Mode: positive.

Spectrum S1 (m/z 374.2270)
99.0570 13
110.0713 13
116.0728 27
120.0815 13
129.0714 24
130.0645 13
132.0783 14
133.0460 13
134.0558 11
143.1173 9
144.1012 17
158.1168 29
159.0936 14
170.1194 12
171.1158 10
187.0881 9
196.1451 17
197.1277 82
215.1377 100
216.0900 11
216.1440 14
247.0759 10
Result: The ion is C17H32N3O6+. This scan alone may not settle the call. Retention 2.8 min.

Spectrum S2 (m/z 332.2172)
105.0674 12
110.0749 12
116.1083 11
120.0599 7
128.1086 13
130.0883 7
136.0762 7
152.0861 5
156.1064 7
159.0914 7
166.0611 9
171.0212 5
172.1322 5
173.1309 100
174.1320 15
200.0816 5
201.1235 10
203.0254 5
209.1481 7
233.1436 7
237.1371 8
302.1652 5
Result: The ion is C15H30N3O5+. This scan alone may not settle the call. Retention 2.9 min.

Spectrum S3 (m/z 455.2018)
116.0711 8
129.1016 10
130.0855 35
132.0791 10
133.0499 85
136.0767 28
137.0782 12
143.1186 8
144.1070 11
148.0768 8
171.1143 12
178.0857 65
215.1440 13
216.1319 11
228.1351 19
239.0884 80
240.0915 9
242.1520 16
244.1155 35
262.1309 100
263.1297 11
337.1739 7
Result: Low-mass fragments fit 136.0767 C8H10NO+, 116.0711 C5H10NO2+. Formula: undetermined. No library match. Retention 2.9 min.

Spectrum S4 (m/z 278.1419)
103.0573 7 C5H11S+
107.0851 14 C8H11+
112.0883 8
118.0701 7
120.0818 100 C8H10N+
121.0795 12
129.0987 15
132.1030 17 C6H14NO2+
152.0388 50 C4H10NO3S+
158.1204 16
159.0804 8 C11H11O+
173.1234 9
179.0900 9 C11H15S+ (loss of CH9NO4)
193.1014 8
197.1064 9
202.1077 11 C9H16NO4+ (loss of C3H8S)
204.0384 7
217.1010 9
218.0872 10
237.1287 7
251.1522 9
258.1684 10
Result: C12H24NO4S+; most likely C12H23NO4S as [M+H]+. No structure assigned. Class: Carboxylic acids and derivatives. This scan alone may not settle the call. Retention 2.8 min.
Chance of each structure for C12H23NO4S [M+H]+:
CCCCCCCC(=O)S(=O)CCC(N)C(=O)O (in silico): 14%
something else: 86%

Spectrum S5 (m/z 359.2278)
110.0300 9
110.0710 23 C5H8N3+
120.0821 16 C8H10N+
129.0702 8 C10H9+
130.0499 8 C5H8NO3+
141.1042 32
155.1243 15
156.1044 26
166.0894 22
168.0712 9
183.1122 28 C9H15N2O2+
184.1015 8
185.1011 8
187.1088 20 C8H15N2O3+
200.1391 34 C9H18N3O2+
201.1234 100 C9H17N2O3+
202.1314 8
212.0928 18 C10H14NO4+
213.1220 12
225.1008 9
229.1153 11
246.1518 12
Result: C16H31N4O5+; most likely C16H30N4O5 as [M+H]+. No structure assigned. Retention 2.9 min.

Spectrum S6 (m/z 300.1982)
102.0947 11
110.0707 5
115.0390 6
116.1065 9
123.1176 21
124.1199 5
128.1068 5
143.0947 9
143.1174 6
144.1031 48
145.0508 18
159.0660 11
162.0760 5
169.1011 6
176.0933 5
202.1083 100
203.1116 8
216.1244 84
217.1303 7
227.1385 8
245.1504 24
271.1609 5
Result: Low-mass fragments fit 144.1031 C7H14NO2+, 123.1176 C9H15+. Formula: undetermined. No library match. Retention 2.8 min.

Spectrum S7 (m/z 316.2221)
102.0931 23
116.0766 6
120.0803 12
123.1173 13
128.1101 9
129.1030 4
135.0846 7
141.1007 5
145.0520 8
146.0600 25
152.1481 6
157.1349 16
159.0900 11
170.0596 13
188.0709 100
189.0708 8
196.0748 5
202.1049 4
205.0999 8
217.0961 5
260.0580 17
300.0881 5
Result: Ion formula probably C15H30N3O4+. This spectrum alone may not be enough to confirm it. Much of the strong signal is not assigned to this ion. Retention 2.9 min.

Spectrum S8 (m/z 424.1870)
120.0811 3 C8H10N+
130.0897 1
133.0502 2
136.0789 1
141.0616 1
144.1027 2 C7H14NO2+
151.0385 4
170.0605 2 C11H8NO+
178.0499 39 C9H8NO3+
179.0555 3
185.1021 2
204.0866 5 C8H14NO5+
205.0958 8
213.1271 2
220.0974 45 C12H14NO3+
221.0995 9
243.1031 1
244.1201 4 C11H18NO5+
245.1237 1
262.1295 5
287.0551 1
424.1864 100 C23H26N3O5+ (precursor)
Result: C23H26N3O5+; most likely C23H25N3O5 as [M+H]+. No structure assigned. Retention 2.9 min.

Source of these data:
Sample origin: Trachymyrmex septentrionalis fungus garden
MS platform: maXis
This injection: extract: dichloromethane:methanol 2:1; method: C18 reversed phase, ESI positive, maXis Q-TOF; material: fungus garden
Dataset: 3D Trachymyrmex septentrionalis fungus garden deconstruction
